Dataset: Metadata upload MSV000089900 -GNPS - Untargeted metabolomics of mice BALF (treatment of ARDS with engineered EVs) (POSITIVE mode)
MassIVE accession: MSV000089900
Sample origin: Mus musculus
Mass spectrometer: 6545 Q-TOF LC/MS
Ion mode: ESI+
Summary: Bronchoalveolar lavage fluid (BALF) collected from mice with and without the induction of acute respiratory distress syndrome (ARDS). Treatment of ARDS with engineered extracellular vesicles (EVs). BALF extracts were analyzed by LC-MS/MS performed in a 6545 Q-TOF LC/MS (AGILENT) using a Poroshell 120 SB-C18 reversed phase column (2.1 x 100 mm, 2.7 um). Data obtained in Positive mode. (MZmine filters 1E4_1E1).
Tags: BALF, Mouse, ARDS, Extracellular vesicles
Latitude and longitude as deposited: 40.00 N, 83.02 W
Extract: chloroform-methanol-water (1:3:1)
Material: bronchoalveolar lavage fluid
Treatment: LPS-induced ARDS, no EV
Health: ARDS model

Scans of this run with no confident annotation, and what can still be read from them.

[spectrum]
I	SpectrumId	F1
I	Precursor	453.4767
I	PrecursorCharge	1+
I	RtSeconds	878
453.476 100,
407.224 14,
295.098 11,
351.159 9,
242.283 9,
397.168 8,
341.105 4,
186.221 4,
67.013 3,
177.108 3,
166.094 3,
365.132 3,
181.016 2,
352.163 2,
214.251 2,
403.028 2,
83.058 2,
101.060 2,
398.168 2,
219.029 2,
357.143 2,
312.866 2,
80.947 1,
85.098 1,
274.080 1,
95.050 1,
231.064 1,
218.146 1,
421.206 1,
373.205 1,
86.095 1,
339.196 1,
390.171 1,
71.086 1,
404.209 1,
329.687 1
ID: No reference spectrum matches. No confident formula.

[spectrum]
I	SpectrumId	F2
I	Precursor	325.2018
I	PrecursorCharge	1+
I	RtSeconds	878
237.112 100 "C13H17O4+ (C5H12O lost)",
209.117 74 "C12H17O3+",
293.178 26,
210.117 10,
57.069 9 "C4H9+",
84.961 8,
149.094 7 "C10H13O+",
251.129 7 "C14H19O4+ (C4H10O lost)",
325.204 6,
249.887 6,
81.001 6,
223.048 6,
225.090 6,
218.866 4,
177.125 4,
153.051 4,
242.919 4,
238.117 4,
199.130 4,
274.919 3
ID: Best ion formula, uncertain: C18H29O5+. This scan alone may not settle the call.

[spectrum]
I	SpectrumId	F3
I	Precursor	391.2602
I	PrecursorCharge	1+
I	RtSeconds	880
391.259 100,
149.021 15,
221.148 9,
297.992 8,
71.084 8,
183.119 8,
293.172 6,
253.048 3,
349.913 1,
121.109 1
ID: Best ion formula, uncertain: C25H36NaO2+. This ion alone may not settle the call.

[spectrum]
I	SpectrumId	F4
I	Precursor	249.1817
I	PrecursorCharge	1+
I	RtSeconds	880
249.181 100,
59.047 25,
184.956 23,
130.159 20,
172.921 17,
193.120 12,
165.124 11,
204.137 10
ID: Best ion formula, uncertain: C14H26NaO2+. This ion alone may not settle the call.

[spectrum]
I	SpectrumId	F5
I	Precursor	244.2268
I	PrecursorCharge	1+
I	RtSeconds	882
95.085 100 "C7H11+",
135.116 77,
109.101 57 "C8H13+",
153.127 37,
59.048 33 "C3H7O+",
57.069 28 "C4H9+",
121.101 21 "C9H13+",
97.064 20 "C6H9O+",
83.086 19 "C6H11+",
69.070 15 "C5H9+",
107.085 13 "C8H11+",
93.068 11 "C7H9+",
79.054 10 "C6H7+",
85.064 9 "C5H9O+",
55.052 8,
97.099 8 "C7H13+",
227.203 6,
111.080 6 "C7H11O+",
119.084 6 "C9H11+",
111.118 6 "C8H15+",
149.130 6,
191.179 5 "C14H23+ (2 H2O + NH3 lost)",
71.048 5 "C4H7O+",
209.188 5 "C14H25O+ (H2O + NH3 lost)",
71.085 4 "C5H11+",
208.166 4,
67.054 4,
194.011 4,
167.144 4,
77.039 4,
99.080 3,
70.074 3,
139.108 3,
244.230 3,
73.066 3
ID: Ion C14H30NO2+, likely [M+NH4]+ of C14H26O2; structure open.

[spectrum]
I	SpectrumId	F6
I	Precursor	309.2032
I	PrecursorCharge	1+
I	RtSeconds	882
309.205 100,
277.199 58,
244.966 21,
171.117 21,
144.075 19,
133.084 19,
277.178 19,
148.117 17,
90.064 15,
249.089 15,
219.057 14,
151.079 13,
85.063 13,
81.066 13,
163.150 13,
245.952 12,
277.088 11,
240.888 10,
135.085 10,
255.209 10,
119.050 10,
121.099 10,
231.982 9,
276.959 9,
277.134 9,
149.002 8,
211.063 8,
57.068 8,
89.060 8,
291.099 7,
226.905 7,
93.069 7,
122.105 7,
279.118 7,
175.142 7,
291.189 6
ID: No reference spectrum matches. No confident formula. Precursor loses H2O to 291.189, CH4O to 277.178.

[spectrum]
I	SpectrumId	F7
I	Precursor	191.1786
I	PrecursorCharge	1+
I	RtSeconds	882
135.116 100 "C10H15+ (C4H8 lost)",
107.085 50 "C8H11+ (C6H12 lost)",
123.080 35,
69.071 26 "C5H9+",
119.085 25 "C9H11+ (C5H12 lost)",
105.070 22 "C8H9+ (C6H14 lost)",
133.100 19 "C10H13+ (C4H10 lost)",
163.109 17,
151.108 17,
121.100 14 "C9H13+ (C5H10 lost)",
175.109 13,
148.126 13,
149.130 12 "C11H17+ (C3H6 lost)",
91.053 11 "C7H7+",
83.086 11 "C6H11+",
149.098 10,
55.054 10 "C4H7+",
191.179 10 "C14H23+ precursor",
95.084 8 "C7H11+ (C7H12 lost)",
120.090 8,
135.082 7,
93.070 6 "C7H9+ (C7H14 lost)",
97.064 6,
84.957 6,
79.051 6,
122.108 6,
147.081 6,
77.037 5 "C6H5+",
78.043 4,
159.050 4,
109.099 4
ID: Best ion formula, uncertain: C14H23+.

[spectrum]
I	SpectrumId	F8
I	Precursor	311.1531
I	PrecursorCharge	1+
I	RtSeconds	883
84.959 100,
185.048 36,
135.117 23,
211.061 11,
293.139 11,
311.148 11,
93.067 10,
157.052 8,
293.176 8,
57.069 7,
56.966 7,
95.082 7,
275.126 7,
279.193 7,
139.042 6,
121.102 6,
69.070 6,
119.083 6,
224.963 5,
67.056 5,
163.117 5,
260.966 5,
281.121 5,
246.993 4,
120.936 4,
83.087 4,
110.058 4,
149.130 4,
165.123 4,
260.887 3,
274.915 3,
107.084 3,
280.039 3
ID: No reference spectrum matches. No confident formula. Precursor loses H2O to 293.139.

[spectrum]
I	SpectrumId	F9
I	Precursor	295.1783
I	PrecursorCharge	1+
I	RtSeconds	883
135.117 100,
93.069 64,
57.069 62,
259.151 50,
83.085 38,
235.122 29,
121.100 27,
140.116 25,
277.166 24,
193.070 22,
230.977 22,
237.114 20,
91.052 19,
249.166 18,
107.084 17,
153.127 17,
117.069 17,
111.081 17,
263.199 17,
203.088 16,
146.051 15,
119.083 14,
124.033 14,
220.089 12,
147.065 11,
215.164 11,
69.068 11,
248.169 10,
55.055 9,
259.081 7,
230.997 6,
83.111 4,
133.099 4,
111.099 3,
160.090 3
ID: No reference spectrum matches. Formula candidates: C13H27O7+ (66% of fragment height). Precursor loses H2O to 277.166.

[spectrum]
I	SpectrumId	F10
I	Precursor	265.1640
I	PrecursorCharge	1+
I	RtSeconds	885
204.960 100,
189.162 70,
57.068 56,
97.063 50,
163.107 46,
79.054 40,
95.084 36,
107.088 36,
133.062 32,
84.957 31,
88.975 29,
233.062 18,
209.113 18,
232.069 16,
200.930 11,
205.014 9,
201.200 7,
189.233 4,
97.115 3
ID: Best ion formula, uncertain: C12H25O6+. This scan alone may not settle the call. Much of the strong signal is not assigned to this ion.

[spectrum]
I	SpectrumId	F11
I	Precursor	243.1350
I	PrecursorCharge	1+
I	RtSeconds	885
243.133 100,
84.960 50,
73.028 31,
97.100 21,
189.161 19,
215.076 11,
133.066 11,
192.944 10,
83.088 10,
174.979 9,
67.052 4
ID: Composition C14H20NaO2+; not identified further. This ion alone may not settle the call.

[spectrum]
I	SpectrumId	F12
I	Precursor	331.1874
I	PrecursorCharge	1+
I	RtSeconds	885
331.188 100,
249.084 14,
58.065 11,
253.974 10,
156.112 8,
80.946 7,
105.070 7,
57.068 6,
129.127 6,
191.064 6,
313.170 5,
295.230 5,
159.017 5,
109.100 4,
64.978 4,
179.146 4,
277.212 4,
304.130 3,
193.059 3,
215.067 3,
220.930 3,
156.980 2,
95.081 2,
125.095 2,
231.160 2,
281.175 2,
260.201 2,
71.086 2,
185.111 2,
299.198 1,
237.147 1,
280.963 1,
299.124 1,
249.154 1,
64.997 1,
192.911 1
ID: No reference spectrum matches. No confident formula.

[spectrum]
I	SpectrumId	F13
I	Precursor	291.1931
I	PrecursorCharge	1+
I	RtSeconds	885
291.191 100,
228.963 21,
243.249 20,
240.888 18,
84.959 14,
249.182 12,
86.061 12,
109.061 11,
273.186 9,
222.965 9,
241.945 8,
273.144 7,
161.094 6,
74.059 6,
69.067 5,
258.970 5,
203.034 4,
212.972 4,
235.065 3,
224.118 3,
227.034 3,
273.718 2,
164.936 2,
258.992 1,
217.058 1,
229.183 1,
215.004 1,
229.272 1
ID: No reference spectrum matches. No confident formula. Precursor loses C2H2O to 249.182.

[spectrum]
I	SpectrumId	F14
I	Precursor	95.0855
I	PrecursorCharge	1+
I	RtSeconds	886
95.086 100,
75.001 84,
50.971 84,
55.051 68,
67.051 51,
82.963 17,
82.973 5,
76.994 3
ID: Composition C7H11+; not identified further. This scan alone may not settle the call. Much of the strong signal is not assigned to this ion.

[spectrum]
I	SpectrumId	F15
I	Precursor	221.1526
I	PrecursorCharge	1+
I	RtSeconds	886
57.070 100 "C4H9+ from *C(C)(C)C",
115.939 15,
165.089 15 "C10H13O2+ from *C1=CC(=O)C=C(C(C)(C)C)C1=O",
105.030 12,
93.070 11 "C7H9+",
147.083 10,
221.149 7,
202.966 5,
137.095 4 "C9H13O+ (C5H8O lost)",
133.103 3,
84.956 3
ID: [M+H]+ of C14H20O2, probably 2,6-Di-tert-butyl-1,4-benzoquinone, CC(C)(C)C1=CC(=O)C=C(C(C)(C)C)C1=O. Likely class: Prenol lipids.
Structure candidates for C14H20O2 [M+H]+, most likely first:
2,6-Di-tert-butyl-1,4-benzoquinone, CC(C)(C)C1=CC(=O)C=C(C(C)(C)C)C1=O (0.76)
CC(C)(C)C1=CC(=O)C(C(C)(C)C)=CC1=O (0.08)
not listed (0.16)

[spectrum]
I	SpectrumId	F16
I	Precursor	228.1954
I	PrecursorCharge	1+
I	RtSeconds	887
95.085 100 "C7H11+",
81.069 78 "C6H9+",
83.085 63 "C6H11+",
109.100 37 "C8H13+",
175.150 32,
55.052 31 "C4H7+",
67.055 30 "C5H7+",
133.100 25 "C10H13+ (C3H13NO2 lost)",
69.070 23 "C5H9+",
97.100 22 "C7H13+",
113.098 17 "C7H13O+",
85.065 17 "C5H9O+",
151.147 16 "C11H19+ (C2H7NO2 lost)",
211.160 14,
137.099 13,
149.129 13,
150.133 11,
193.153 10,
93.071 9 "C7H9+",
198.027 8,
97.067 8,
153.894 7,
67.013 7,
166.914 7,
107.084 7 "C8H11+",
111.077 6,
210.922 6,
71.045 6,
228.197 5 "C13H26NO2+ precursor",
151.113 4,
123.113 4,
119.086 4,
127.035 3,
121.097 3
ID: Composition C13H26NO2+; not identified further. This scan alone may not settle the call.
